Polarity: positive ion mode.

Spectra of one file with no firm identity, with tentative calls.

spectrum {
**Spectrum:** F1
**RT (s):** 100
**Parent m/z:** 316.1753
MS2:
#1 165.0546  100.0 = C9H9O3+ (loss of C6H17NO3)
#2 151.0388  8.0 = C8H7O3+ (loss of C7H19NO3)
#3 189.0546  5.9
#4 84.9594  4.3
#5 81.0700  3.9
#6 59.0136  3.8
}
Best ion formula, uncertain: C15H26NO6+. Confidence 0.53.
Candidates for C15H22O6 [M+NH4]+, with the chance of each: Sesamex, CCOCCOCCOC(C)Oc1ccc2c(c1)OCO2 (13%); not listed (87%)

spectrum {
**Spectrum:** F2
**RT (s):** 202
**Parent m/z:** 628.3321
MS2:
#1 57.0701  100.0 = C4H9+
#2 69.0336  40.9 = C4H5O+
#3 85.0648  27.0 = C5H9O+
#4 97.0285  13.0 = C5H5O2+
#5 127.0392  7.6 = C6H7O3+
#6 61.0287  5.1 = C2H5O2+
#7 85.0285  5.0 = C4H5O2+
#8 105.0700  4.4 = C8H9+
#9 109.0285  4.2 = C6H5O2+
#10 81.0336  3.6
#11 91.0545  3.4
#12 145.1013  3.3
}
[M+NH4]+ of C31H46O12; a weak lead is 3',4'-Didesulfo-4-carboxyatractyloside, C=C1C2CCC3C4(C)CC(OC5OC(CO)C(O)C(O)C5OC(=O)CC(C)C)CC(C(=O)O)(C(=O)O)C4CCC3(C2)C1O or something close to it. Confidence 0.50.
Candidates for C31H46O12 [M+NH4]+, with the chance of each: 3',4'-Didesulfo-4-carboxyatractyloside, C=C1C2CCC3C4(C)CC(OC5OC(CO)C(O)C(O)C5OC(=O)CC(C)C)CC(C(=O)O)(C(=O)O)C4CCC3(C2)C1O (23%); not listed (77%)

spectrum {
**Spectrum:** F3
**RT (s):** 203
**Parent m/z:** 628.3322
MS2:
#1 85.0648  100.0 = C5H9O+
#2 57.0701  82.1 = C4H9+
#3 127.0390  32.0 = C6H7O3+
#4 69.0336  29.9 = C4H5O+
#5 285.1844  14.3 = C19H25O2+
#6 267.1734  9.7 = C19H23O+
#7 97.0285  9.3 = C5H5O2+
#8 283.1702  9.0 = C19H23O2+
#9 145.0497  6.2 = C6H9O4+
#10 85.0285  4.8 = C4H5O2+
#11 237.1630  4.5 = C18H21+
#12 61.0286  4.0 = C2H5O2+
#13 99.0441  3.8
#14 109.0282  3.6
}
[M+NH4]+ of C31H46O12; a weak lead is 3',4'-Didesulfo-4-carboxyatractyloside, C=C1C2CCC3C4(C)CC(OC5OC(CO)C(O)C(O)C5OC(=O)CC(C)C)CC(C(=O)O)(C(=O)O)C4CCC3(C2)C1O or something close to it. Confidence 0.51.
Candidates for C31H46O12 [M+NH4]+, with the chance of each: 3',4'-Didesulfo-4-carboxyatractyloside, C=C1C2CCC3C4(C)CC(OC5OC(CO)C(O)C(O)C5OC(=O)CC(C)C)CC(C(=O)O)(C(=O)O)C4CCC3(C2)C1O (24%); not listed (76%)

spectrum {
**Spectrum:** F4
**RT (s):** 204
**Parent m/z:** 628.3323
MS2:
#1 57.0702  100.0 = C4H9+
#2 69.0336  43.3 = C4H5O+
#3 85.0649  25.0 = C5H9O+
#4 97.0286  12.9 = C5H5O2+
#5 127.0392  5.7 = C6H7O3+
#6 85.0285  5.4 = C4H5O2+
#7 61.0287  4.2 = C2H5O2+
#8 109.0283  3.7
#9 105.0698  3.4
}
Likely formula C31H46O12 ([M+NH4]+, ion C31H50NO12+). This scan alone may not settle the call. Confidence 0.92.
Candidates for C31H46O12 [M+NH4]+, with the chance of each: 3',4'-Didesulfo-4-carboxyatractyloside, C=C1C2CCC3C4(C)CC(OC5OC(CO)C(O)C(O)C5OC(=O)CC(C)C)CC(C(=O)O)(C(=O)O)C4CCC3(C2)C1O (21%); not listed (79%)

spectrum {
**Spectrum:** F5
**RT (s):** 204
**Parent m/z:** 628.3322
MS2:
#1 85.0648  100.0 = C5H9O+
#2 57.0701  36.7 = C4H9+
#3 127.0389  30.4 = C6H7O3+
#4 285.1845  20.6 = C19H25O2+
#5 283.1690  13.1 = C19H23O2+
#6 69.0335  10.5 = C4H5O+
#7 267.1746  8.8 = C19H23O+
#8 247.1175  7.7 = C11H19O6+
#9 145.0492  6.6 = C6H9O4+
#10 229.1064  4.6 = C11H17O5+
#11 99.0440  3.3
#12 97.0283  3.2
}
[M+NH4]+ of C31H46O12; a weak lead is 3',4'-Didesulfo-4-carboxyatractyloside, C=C1C2CCC3C4(C)CC(OC5OC(CO)C(O)C(O)C5OC(=O)CC(C)C)CC(C(=O)O)(C(=O)O)C4CCC3(C2)C1O or something close to it. Confidence 0.51.
Candidates for C31H46O12 [M+NH4]+, with the chance of each: 3',4'-Didesulfo-4-carboxyatractyloside, C=C1C2CCC3C4(C)CC(OC5OC(CO)C(O)C(O)C5OC(=O)CC(C)C)CC(C(=O)O)(C(=O)O)C4CCC3(C2)C1O (24%); not listed (76%)

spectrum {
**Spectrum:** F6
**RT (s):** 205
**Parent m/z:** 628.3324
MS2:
#1 57.0701  100.0 = C4H9+
#2 69.0336  41.9 = C4H5O+
#3 85.0648  26.4 = C5H9O+
#4 97.0284  11.0 = C5H5O2+
#5 127.0393  7.1 = C6H7O3+
#6 61.0285  3.9
#7 85.0284  3.9
#8 155.0857  3.5
#9 183.1172  3.1
}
Likely formula C31H46O12 ([M+NH4]+, ion C31H50NO12+). This scan alone may not settle the call. Confidence 0.92.
Candidates for C31H46O12 [M+NH4]+, with the chance of each: 3',4'-Didesulfo-4-carboxyatractyloside, C=C1C2CCC3C4(C)CC(OC5OC(CO)C(O)C(O)C5OC(=O)CC(C)C)CC(C(=O)O)(C(=O)O)C4CCC3(C2)C1O (21%); not listed (79%)

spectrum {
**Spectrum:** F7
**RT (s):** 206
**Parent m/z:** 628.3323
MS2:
#1 85.0648  100.0 = C5H9O+
#2 57.0701  81.2 = C4H9+
#3 127.0390  33.0 = C6H7O3+
#4 69.0336  31.2 = C4H5O+
#5 285.1871  17.1
#6 97.0286  8.8 = C5H5O2+
#7 283.1703  8.3
#8 267.1743  5.2 = C19H23O+
#9 145.0495  4.1 = C6H9O4+
#10 99.0439  3.7
#11 237.1638  3.5
}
[M+NH4]+ of C31H46O12; a weak lead is 3',4'-Didesulfo-4-carboxyatractyloside, C=C1C2CCC3C4(C)CC(OC5OC(CO)C(O)C(O)C5OC(=O)CC(C)C)CC(C(=O)O)(C(=O)O)C4CCC3(C2)C1O or something close to it. Confidence 0.51.
Candidates for C31H46O12 [M+NH4]+, with the chance of each: 3',4'-Didesulfo-4-carboxyatractyloside, C=C1C2CCC3C4(C)CC(OC5OC(CO)C(O)C(O)C5OC(=O)CC(C)C)CC(C(=O)O)(C(=O)O)C4CCC3(C2)C1O (24%); not listed (76%)

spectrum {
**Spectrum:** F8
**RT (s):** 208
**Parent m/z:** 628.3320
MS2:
#1 57.0701  100.0 = C4H9+
#2 69.0336  37.1 = C4H5O+
#3 85.0649  26.0 = C5H9O+
#4 304.2544  11.7
#5 97.0284  7.3 = C5H5O2+
#6 122.9201  6.1
#7 321.2403  5.6
#8 170.2033  5.1
#9 51.0797  5.0
}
Likely formula C31H46O12 ([M+NH4]+, ion C31H50NO12+). This scan alone may not settle the call. Confidence 0.92.
Candidates for C31H46O12 [M+NH4]+, with the chance of each: 3',4'-Didesulfo-4-carboxyatractyloside, C=C1C2CCC3C4(C)CC(OC5OC(CO)C(O)C(O)C5OC(=O)CC(C)C)CC(C(=O)O)(C(=O)O)C4CCC3(C2)C1O (21%); not listed (79%)

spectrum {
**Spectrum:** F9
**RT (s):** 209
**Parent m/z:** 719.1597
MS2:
#1 403.0811  100.0 = C23H15O7+
#2 405.0969  42.3 = C23H17O7+
#3 431.0770  41.1 = C24H15O8+
#4 601.9968  4.1
#5 654.9545  3.5
#6 302.2999  3.5
}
Likely formula C36H30O16 ([M+H]+, ion C36H31O16+). Confidence 0.71.

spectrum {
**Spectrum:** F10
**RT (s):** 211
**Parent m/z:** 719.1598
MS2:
#1 403.0808  100.0 = C23H15O7+
#2 431.0755  41.1 = C24H15O8+
#3 405.0963  39.7 = C23H17O7+
#4 221.1539  4.2
#5 384.2863  4.1
#6 359.3473  3.6
#7 370.6552  3.5
}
Likely formula C36H30O16 ([M+H]+, ion C36H31O16+). Confidence 0.71.

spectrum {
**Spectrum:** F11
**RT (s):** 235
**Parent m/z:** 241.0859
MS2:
#1 228.0761  100.0
#2 211.0752  87.7 = C14H11O2+ (loss of CH2O)
#3 212.0829  65.7 = C14H12O2+•
#4 200.0792  65.6
#5 225.0911  51.8
#6 183.0805  48.8 = C13H11O+ (loss of C2H2O2)
#7 197.0959  40.8 = C14H13O+ (loss of CO2)
#8 165.0696  21.0 = C13H9+ (loss of C2H4O3)
#9 210.0674  19.7 = C14H10O2+•
#10 215.1069  13.5
#11 182.0720  12.3 = C13H10O+•
#12 199.0748  10.0 = C13H11O2+ (loss of C2H2O)
#13 167.0854  7.6 = C13H11+ (loss of C2H2O3)
#14 227.0698  6.3 = C14H11O3+ (loss of CH2)
}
The ion is C15H13O3+. Confidence 1.00.

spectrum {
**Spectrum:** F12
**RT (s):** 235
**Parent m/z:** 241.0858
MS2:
#1 200.0795  100.0
#2 165.0698  91.6 = C13H9+ (loss of C2H4O3)
#3 211.0753  61.5 = C14H11O2+ (loss of CH2O)
#4 182.0715  57.0
#5 228.0767  56.2
#6 183.0805  54.7 = C13H11O+ (loss of C2H2O2)
#7 212.0830  43.5 = C14H12O2+•
#8 210.0671  37.7 = C14H10O2+•
#9 181.0646  37.6 = C13H9O+ (loss of C2H4O2)
#10 153.0698  25.4 = C12H9+ (loss of C3H4O3)
#11 213.0545  21.1 = C13H9O3+ (loss of C2H4)
#12 155.0860  20.5 = C12H11+ (loss of C3H2O3)
#13 199.0752  20.5 = C13H11O2+ (loss of C2H2O)
#14 227.0700  20.2 = C14H11O3+ (loss of CH2)
}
Best ion formula, uncertain: C15H13O3+. Confidence 0.76.

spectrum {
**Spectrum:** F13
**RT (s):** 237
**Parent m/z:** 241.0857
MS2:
#1 200.0793  100.0
#2 165.0697  60.3 = C13H9+ (loss of C2H4O3)
#3 182.0711  43.9
#4 228.0764  42.8
#5 211.0750  38.1 = C14H11O2+ (loss of CH2O)
#6 183.0804  36.7 = C13H11O+ (loss of C2H2O2)
#7 212.0829  34.8 = C14H12O2+•
#8 181.0646  29.4 = C13H9O+ (loss of C2H4O2)
#9 210.0672  23.5 = C14H10O2+•
#10 199.0754  20.5 = C13H11O2+ (loss of C2H2O)
#11 153.0698  17.7 = C12H9+ (loss of C3H4O3)
#12 172.0848  17.2
#13 227.0699  16.9 = C14H11O3+ (loss of CH2)
#14 155.0861  14.4 = C12H11+ (loss of C3H2O3)
}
Best ion formula, uncertain: C15H13O3+. Confidence 0.76.

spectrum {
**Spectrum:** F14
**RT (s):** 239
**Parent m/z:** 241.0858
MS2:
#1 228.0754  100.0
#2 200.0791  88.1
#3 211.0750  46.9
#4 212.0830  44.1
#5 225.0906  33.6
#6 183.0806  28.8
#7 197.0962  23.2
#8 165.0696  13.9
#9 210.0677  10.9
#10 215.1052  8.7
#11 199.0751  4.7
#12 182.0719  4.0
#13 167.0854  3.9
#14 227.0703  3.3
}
The ion is C15H13O3+.

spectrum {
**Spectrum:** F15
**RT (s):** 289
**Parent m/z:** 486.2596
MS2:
#1 120.0444  100.0 = C7H6NO+
#2 172.0756  63.7 = C11H10NO+
#3 322.1797  61.6 = C21H24NO2+ (loss of C5H12N2O4)
#4 79.0542  30.8 = C6H7+
#5 340.1905  27.9 = C21H26NO3+ (loss of C5H10N2O3)
#6 304.1686  20.6 = C21H22NO+ (loss of C5H14N2O5)
#7 212.1066  19.3 = C14H14NO+
#8 238.1225  17.3 = C16H16NO+
#9 84.0444  15.9 = C4H6NO+
#10 198.0913  15.8 = C13H12NO+
#11 321.1953  14.4 = C21H25N2O+ (loss of C5H11NO5)
#12 226.1225  14.1 = C15H16NO+
#13 119.0855  13.0 = C9H11+
#14 160.0757  12.4 = C10H10NO+
}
Best ion formula, uncertain: C26H36N3O6+. Confidence 0.56.
Candidates for C26H35N3O6 [M+H]+, with the chance of each: CC1(CCCC=CCC=CCCCC(=O)NC(CCC(=O)O)C(=O)O)NC(=O)c2ccccc2N1 (35%); not listed (65%)

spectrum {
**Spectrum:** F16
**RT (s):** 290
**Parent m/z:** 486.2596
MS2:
#1 322.1798  100.0 = C21H24NO2+ (loss of C5H12N2O4)
#2 120.0443  89.1 = C7H6NO+
#3 340.1905  77.9 = C21H26NO3+ (loss of C5H10N2O3)
#4 172.0754  28.5 = C11H10NO+
#5 367.2223  28.4 = C19H31N2O5+ (loss of C7H5NO)
#6 304.1695  19.4 = C21H22NO+ (loss of C5H14N2O5)
#7 339.2066  12.3 = C21H27N2O2+ (loss of C5H9NO4)
#8 220.1695  10.1 = C14H22NO+
#9 238.1225  9.7 = C16H16NO+
#10 321.1917  9.6
#11 79.0543  9.3 = C6H7+
#12 441.2372  9.1 = C25H33N2O5+ (loss of CH3NO)
#13 119.0854  7.6 = C9H11+
#14 469.2346  7.6 = C26H33N2O6+ (loss of NH3)
}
[M+H]+ of C26H35N3O6; a weak lead is CC1(CCCC=CCC=CCCCC(=O)NC(CCC(=O)O)C(=O)O)NC(=O)c2ccccc2N1 or something close to it. Confidence 0.52.
Candidates for C26H35N3O6 [M+H]+, with the chance of each: CC1(CCCC=CCC=CCCCC(=O)NC(CCC(=O)O)C(=O)O)NC(=O)c2ccccc2N1 (52%); not listed (48%)

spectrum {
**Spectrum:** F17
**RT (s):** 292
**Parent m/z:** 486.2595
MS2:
#1 322.1800  100.0 = C21H24NO2+ (loss of C5H12N2O4)
#2 120.0444  92.0 = C7H6NO+
#3 340.1908  87.6 = C21H26NO3+ (loss of C5H10N2O3)
#4 367.2228  32.5 = C19H31N2O5+ (loss of C7H5NO)
#5 172.0758  30.7 = C11H10NO+
#6 304.1695  20.1 = C21H22NO+ (loss of C5H14N2O5)
#7 339.2063  15.1 = C21H27N2O2+ (loss of C5H9NO4)
#8 238.1227  11.1 = C16H16NO+
#9 79.0542  11.1 = C6H7+
#10 220.1695  9.5 = C14H22NO+
#11 441.2382  9.4 = C25H33N2O5+ (loss of CH3NO)
#12 212.1077  8.5 = C14H14NO+
#13 219.1856  8.1 = C14H23N2+
#14 321.1895  7.6
}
[M+H]+ of C26H35N3O6; a weak lead is CC1(CCCC=CCC=CCCCC(=O)NC(CCC(=O)O)C(=O)O)NC(=O)c2ccccc2N1 or something close to it. Confidence 0.52.
Candidates for C26H35N3O6 [M+H]+, with the chance of each: CC1(CCCC=CCC=CCCCC(=O)NC(CCC(=O)O)C(=O)O)NC(=O)c2ccccc2N1 (52%); not listed (48%)

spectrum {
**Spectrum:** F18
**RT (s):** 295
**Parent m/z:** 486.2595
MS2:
#1 322.1798  100.0 = C21H24NO2+ (loss of C5H12N2O4)
#2 120.0444  99.3 = C7H6NO+
#3 340.1909  72.2 = C21H26NO3+ (loss of C5H10N2O3)
#4 172.0760  32.2 = C11H10NO+
#5 367.2219  28.6 = C19H31N2O5+ (loss of C7H5NO)
#6 304.1691  18.2 = C21H22NO+ (loss of C5H14N2O5)
#7 238.1229  13.6 = C16H16NO+
#8 441.2419  10.7
#9 339.2067  10.2 = C21H27N2O2+ (loss of C5H9NO4)
#10 469.2316  8.8
#11 220.1691  8.3 = C14H22NO+
#12 226.1223  8.3 = C15H16NO+
#13 185.1323  8.2 = C14H17+
#14 79.0541  8.1 = C6H7+
}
[M+H]+ of C26H35N3O6; a weak lead is CC1(CCCC=CCC=CCCCC(=O)NC(CCC(=O)O)C(=O)O)NC(=O)c2ccccc2N1 or something close to it. Confidence 0.52.
Candidates for C26H35N3O6 [M+H]+, with the chance of each: CC1(CCCC=CCC=CCCCC(=O)NC(CCC(=O)O)C(=O)O)NC(=O)c2ccccc2N1 (52%); not listed (48%)

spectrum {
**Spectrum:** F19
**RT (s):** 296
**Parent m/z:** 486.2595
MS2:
#1 120.0444  100.0 = C7H6NO+
#2 322.1795  64.2 = C21H24NO2+ (loss of C5H12N2O4)
#3 172.0757  54.0 = C11H10NO+
#4 79.0543  31.4 = C6H7+
#5 340.1909  22.7 = C21H26NO3+ (loss of C5H10N2O3)
#6 304.1696  22.2 = C21H22NO+ (loss of C5H14N2O5)
#7 238.1231  18.0 = C16H16NO+
#8 198.0911  16.5 = C13H12NO+
#9 212.1074  15.4 = C14H14NO+
#10 84.0446  15.3 = C4H6NO+
#11 119.0853  13.8 = C9H11+
#12 321.1965  12.7 = C21H25N2O+ (loss of C5H11NO5)
#13 224.1072  10.8 = C15H14NO+
#14 226.1227  10.7 = C15H16NO+
}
Best ion formula, uncertain: C26H36N3O6+. Confidence 0.56.
Candidates for C26H35N3O6 [M+H]+, with the chance of each: CC1(CCCC=CCC=CCCCC(=O)NC(CCC(=O)O)C(=O)O)NC(=O)c2ccccc2N1 (35%); not listed (65%)

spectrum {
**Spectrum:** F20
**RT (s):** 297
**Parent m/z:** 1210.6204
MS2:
#1 97.0288  100.0 = C5H5O2+
#2 85.0288  92.3 = C4H5O2+
#3 107.0857  32.5 = C8H11+
#4 119.0858  32.3 = C9H11+
#5 133.1012  31.7 = C10H13+
#6 145.1021  30.2 = C11H13+
#7 157.1020  27.7 = C12H13+
#8 105.0703  26.0 = C8H9+
#9 111.0444  23.9 = C6H7O2+
#10 112.9359  21.6
#11 147.1055  21.1
#12 161.1311  20.9
#13 159.1168  19.9 = C12H15+
#14 250.8260  19.5
}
[M+NH4]+ of C57H92O26; a weak lead is CC1OC(OC2C(OC(=O)C34CCC(C)(C)CC3C3=CCC5C6(C)CC(O)C(OC7OC(CO)C(O)C(O)C7O)C(C)(CO)C6CCC5(C)C3(C)CC4)OCC(O)C2OC2OCC(O)C(O)C2O)C(O)C(O)C1OC1OCC(O)C(O)C1O or something close to it. Confidence 0.50.

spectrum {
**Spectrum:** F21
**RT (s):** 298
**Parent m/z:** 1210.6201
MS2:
#1 97.0284  100.0 = C5H5O2+
#2 85.0285  97.8 = C4H5O2+
#3 111.0442  65.3 = C6H7O2+
#4 221.1530  28.6 = C14H21O2+
#5 405.3135  20.3
#6 281.9126  16.6
}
Likely formula C57H92O26 ([M+NH4]+, ion C57H96NO26+). Confidence 0.77.
Candidates for C57H92O26 [M+NH4]+, with the chance of each: CC1CCC2(OC1)OC1CC3C4CC=C5CC(OC6OC(CO)C(OC7OC(C)C(OC8OC(COC9OC(CO)C(O)C(O)C9O)C(O)C(O)C8O)C(O)C7O)C(O)C6OC6OC(C)C(O)C(O)C6O)CCC5(C)C4CCC3(C)C1C2C (12%); not listed (88%)

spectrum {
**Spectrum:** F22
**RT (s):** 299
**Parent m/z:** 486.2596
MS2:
#1 322.1796  100.0 = C21H24NO2+ (loss of C5H12N2O4)
#2 120.0444  86.5 = C7H6NO+
#3 340.1908  79.4 = C21H26NO3+ (loss of C5H10N2O3)
#4 367.2211  28.4
#5 172.0758  24.1 = C11H10NO+
#6 304.1695  18.2 = C21H22NO+ (loss of C5H14N2O5)
#7 339.2071  11.1 = C21H27N2O2+ (loss of C5H9NO4)
#8 220.1703  10.8 = C14H22NO+
#9 238.1229  10.7 = C16H16NO+
#10 441.2390  9.9 = C25H33N2O5+ (loss of CH3NO)
#11 79.0543  9.6 = C6H7+
#12 423.2252  9.6
#13 469.2320  5.2 = C26H33N2O6+ (loss of NH3)
#14 226.1226  4.9 = C15H16NO+
}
[M+H]+ of C26H35N3O6; a weak lead is CC1(CCCC=CCC=CCCCC(=O)NC(CCC(=O)O)C(=O)O)NC(=O)c2ccccc2N1 or something close to it. Confidence 0.53.
Candidates for C26H35N3O6 [M+H]+, with the chance of each: CC1(CCCC=CCC=CCCCC(=O)NC(CCC(=O)O)C(=O)O)NC(=O)c2ccccc2N1 (53%); not listed (47%)

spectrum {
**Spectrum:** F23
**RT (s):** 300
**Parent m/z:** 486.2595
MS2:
#1 120.0443  100.0 = C7H6NO+
#2 322.1797  99.3 = C21H24NO2+ (loss of C5H12N2O4)
#3 340.1906  84.5 = C21H26NO3+ (loss of C5H10N2O3)
#4 367.2242  30.8
#5 172.0753  29.8 = C11H10NO+
#6 304.1694  22.0 = C21H22NO+ (loss of C5H14N2O5)
#7 321.1971  11.3 = C21H25N2O+ (loss of C5H11NO5)
#8 423.2256  10.8
#9 238.1225  10.1 = C16H16NO+
#10 339.2079  9.9
#11 441.2383  6.1 = C25H33N2O5+ (loss of CH3NO)
#12 220.1693  6.0 = C14H22NO+
#13 119.0859  5.9 = C9H11+
#14 469.2305  5.9
}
[M+H]+ of C26H35N3O6; a weak lead is CC1(CCCC=CCC=CCCCC(=O)NC(CCC(=O)O)C(=O)O)NC(=O)c2ccccc2N1 or something close to it. Confidence 0.52.
Candidates for C26H35N3O6 [M+H]+, with the chance of each: CC1(CCCC=CCC=CCCCC(=O)NC(CCC(=O)O)C(=O)O)NC(=O)c2ccccc2N1 (52%); not listed (48%)

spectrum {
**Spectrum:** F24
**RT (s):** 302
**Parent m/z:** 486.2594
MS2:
#1 120.0444  100.0 = C7H6NO+
#2 322.1808  63.0 = C21H24NO2+ (loss of C5H12N2O4)
#3 172.0755  62.5 = C11H10NO+
#4 340.1908  31.3 = C21H26NO3+ (loss of C5H10N2O3)
#5 79.0543  31.1 = C6H7+
#6 160.0755  20.2 = C10H10NO+
#7 212.1073  20.2 = C14H14NO+
#8 238.1234  20.1 = C16H16NO+
#9 304.1693  18.5 = C21H22NO+ (loss of C5H14N2O5)
#10 84.0445  17.1 = C4H6NO+
#11 186.0906  10.4 = C12H12NO+
#12 198.0921  9.2 = C13H12NO+
#13 321.1968  9.2 = C21H25N2O+ (loss of C5H11NO5)
#14 226.1229  8.5 = C15H16NO+
}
Best ion formula, uncertain: C26H36N3O6+. Confidence 0.56.
Candidates for C26H35N3O6 [M+H]+, with the chance of each: CC1(CCCC=CCC=CCCCC(=O)NC(CCC(=O)O)C(=O)O)NC(=O)c2ccccc2N1 (35%); not listed (65%)

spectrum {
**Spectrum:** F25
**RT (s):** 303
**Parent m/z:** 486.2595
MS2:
#1 172.0755  100.0 = C11H10NO+
#2 120.0444  82.6 = C7H6NO+
#3 79.0544  60.4 = C6H7+
#4 198.0913  44.8 = C13H12NO+
#5 91.0539  42.9 = C7H7+
#6 84.0442  35.5 = C4H6NO+
#7 212.1064  32.5 = C14H14NO+
#8 158.0590  31.1
#9 130.0652  28.8 = C9H8N+
#10 146.0600  20.4 = C9H8NO+
#11 184.0756  18.3 = C12H10NO+
#12 144.0805  16.4 = C10H10N+
#13 160.0751  15.9 = C10H10NO+
#14 92.0492  15.5 = C6H6N+
}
Best ion formula, uncertain: C26H36N3O6+. This scan alone may not settle the call. Confidence 0.78.
Candidates for C26H35N3O6 [M+H]+, with the chance of each: CC1(CCCC=CCC=CCCCC(=O)NC(CCC(=O)O)C(=O)O)NC(=O)c2ccccc2N1 (38%); not listed (62%)

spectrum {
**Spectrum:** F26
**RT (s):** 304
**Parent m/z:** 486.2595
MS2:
#1 322.1800  100.0 = C21H24NO2+ (loss of C5H12N2O4)
#2 120.0443  94.5 = C7H6NO+
#3 340.1905  85.4 = C21H26NO3+ (loss of C5H10N2O3)
#4 367.2227  30.4 = C19H31N2O5+ (loss of C7H5NO)
#5 172.0753  29.2 = C11H10NO+
#6 304.1686  20.9
#7 339.2061  8.4 = C21H27N2O2+ (loss of C5H9NO4)
#8 220.1699  7.8 = C14H22NO+
#9 238.1212  7.5
#10 423.2253  7.2
#11 321.1946  6.6
#12 130.0496  6.3 = C5H8NO3+
#13 322.1388  6.3 = C15H20N3O5+ (loss of C11H16O)
#14 441.2351  6.1
}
[M+H]+ of C26H35N3O6; a weak lead is CC1(CCCC=CCC=CCCCC(=O)NC(CCC(=O)O)C(=O)O)NC(=O)c2ccccc2N1 or something close to it. Confidence 0.53.
Candidates for C26H35N3O6 [M+H]+, with the chance of each: CC1(CCCC=CCC=CCCCC(=O)NC(CCC(=O)O)C(=O)O)NC(=O)c2ccccc2N1 (53%); not listed (47%)

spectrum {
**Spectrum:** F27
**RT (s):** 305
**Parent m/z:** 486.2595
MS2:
#1 172.0752  100.0 = C11H10NO+
#2 120.0445  97.8 = C7H6NO+
#3 79.0540  58.4 = C6H7+
#4 84.0442  56.2 = C4H6NO+
#5 91.0540  52.5 = C7H7+
#6 67.0542  45.1 = C5H7+
#7 198.0912  38.6 = C13H12NO+
#8 92.0494  21.6 = C6H6N+
#9 158.0597  20.6 = C10H8NO+
#10 184.0751  18.9 = C12H10NO+
#11 212.1061  18.0 = C14H14NO+
#12 160.0751  17.9 = C10H10NO+
#13 119.0850  16.7 = C9H11+
#14 167.0717  16.3
}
Best ion formula, uncertain: C26H36N3O6+. This scan alone may not settle the call. Confidence 0.78.
Candidates for C26H35N3O6 [M+H]+, with the chance of each: CC1(CCCC=CCC=CCCCC(=O)NC(CCC(=O)O)C(=O)O)NC(=O)c2ccccc2N1 (38%); not listed (62%)

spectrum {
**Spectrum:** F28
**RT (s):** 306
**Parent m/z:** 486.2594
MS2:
#1 172.0750  100.0 = C11H10NO+
#2 79.0543  95.5 = C6H7+
#3 120.0448  89.3 = C7H6NO+
#4 91.0540  29.7 = C7H7+
#5 84.0444  27.8 = C4H6NO+
#6 198.0905  24.4 = C13H12NO+
#7 194.0959  22.4 = C14H12N+
#8 92.0495  20.1 = C6H6N+
#9 158.0604  18.8 = C10H8NO+
#10 182.0963  18.7 = C13H12N+
#11 146.0597  18.3 = C9H8NO+
#12 159.0679  17.6 = C10H9NO+•
#13 184.0750  17.3 = C12H10NO+
#14 67.0542  15.9 = C5H7+
}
Best ion formula, uncertain: C26H36N3O6+. This scan alone may not settle the call. Confidence 0.78.
Candidates for C26H35N3O6 [M+H]+, with the chance of each: CC1(CCCC=CCC=CCCCC(=O)NC(CCC(=O)O)C(=O)O)NC(=O)c2ccccc2N1 (38%); not listed (62%)

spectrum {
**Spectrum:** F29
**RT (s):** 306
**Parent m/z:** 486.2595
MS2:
#1 322.1796  100.0 = C21H24NO2+ (loss of C5H12N2O4)
#2 120.0443  97.3 = C7H6NO+
#3 340.1903  72.6 = C21H26NO3+ (loss of C5H10N2O3)
#4 367.2239  26.5
#5 304.1696  26.3 = C21H22NO+ (loss of C5H14N2O5)
#6 172.0755  24.7 = C11H10NO+
#7 339.2069  7.4 = C21H27N2O2+ (loss of C5H9NO4)
#8 238.1228  7.3 = C16H16NO+
#9 423.2202  7.0
#10 373.1280  6.6
#11 357.1023  6.3
#12 145.1001  6.1
#13 175.1494  5.9
#14 220.1710  5.6
}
[M+H]+ of C26H35N3O6; a weak lead is CC1(CCCC=CCC=CCCCC(=O)NC(CCC(=O)O)C(=O)O)NC(=O)c2ccccc2N1 or something close to it. Confidence 0.53.
Candidates for C26H35N3O6 [M+H]+, with the chance of each: CC1(CCCC=CCC=CCCCC(=O)NC(CCC(=O)O)C(=O)O)NC(=O)c2ccccc2N1 (53%); not listed (47%)
